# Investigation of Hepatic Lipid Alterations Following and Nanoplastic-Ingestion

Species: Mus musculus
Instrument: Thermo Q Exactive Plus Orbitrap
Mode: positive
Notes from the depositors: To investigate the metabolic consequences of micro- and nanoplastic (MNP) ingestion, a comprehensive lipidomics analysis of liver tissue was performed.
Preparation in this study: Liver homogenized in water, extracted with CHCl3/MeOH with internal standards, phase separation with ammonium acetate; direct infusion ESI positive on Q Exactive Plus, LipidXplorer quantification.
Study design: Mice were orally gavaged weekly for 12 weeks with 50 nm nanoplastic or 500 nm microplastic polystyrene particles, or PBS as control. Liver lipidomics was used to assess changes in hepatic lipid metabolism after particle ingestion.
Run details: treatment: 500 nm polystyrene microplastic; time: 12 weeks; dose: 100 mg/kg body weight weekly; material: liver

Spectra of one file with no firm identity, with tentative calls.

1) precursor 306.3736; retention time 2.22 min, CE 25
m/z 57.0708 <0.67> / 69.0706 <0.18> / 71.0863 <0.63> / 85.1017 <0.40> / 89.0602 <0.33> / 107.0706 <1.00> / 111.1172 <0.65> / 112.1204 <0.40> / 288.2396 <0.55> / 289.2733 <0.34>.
Fragments with one fitting formula: 89.0602 C4H9O2+, 85.1017 C6H13+, 71.0863 C5H11+, 69.0706 C5H9+. Often a marker: 89.0602 (polyethylene glycol unit); isomers are possible.

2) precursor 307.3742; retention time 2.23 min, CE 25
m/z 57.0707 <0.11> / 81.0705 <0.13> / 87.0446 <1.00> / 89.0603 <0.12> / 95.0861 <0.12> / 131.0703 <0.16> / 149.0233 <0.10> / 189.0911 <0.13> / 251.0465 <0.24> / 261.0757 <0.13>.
Fragments with one fitting formula: 95.0861 C7H11+, 89.0603 C4H9O2+, 87.0446 C4H7O2+, 81.0705 C6H9+, 57.0707 C4H9+.

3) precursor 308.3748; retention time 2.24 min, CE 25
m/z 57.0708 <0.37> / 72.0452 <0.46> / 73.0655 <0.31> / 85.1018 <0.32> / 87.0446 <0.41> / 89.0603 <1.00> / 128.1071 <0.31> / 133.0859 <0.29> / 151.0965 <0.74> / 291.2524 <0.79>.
Fragments with one fitting formula: 89.0603 C4H9O2+, 87.0446 C4H7O2+, 85.1018 C6H13+, 73.0655 C4H9O+, 72.0452 C3H6NO+. Often a marker: 89.0603 (polyethylene glycol unit); isomers are possible.
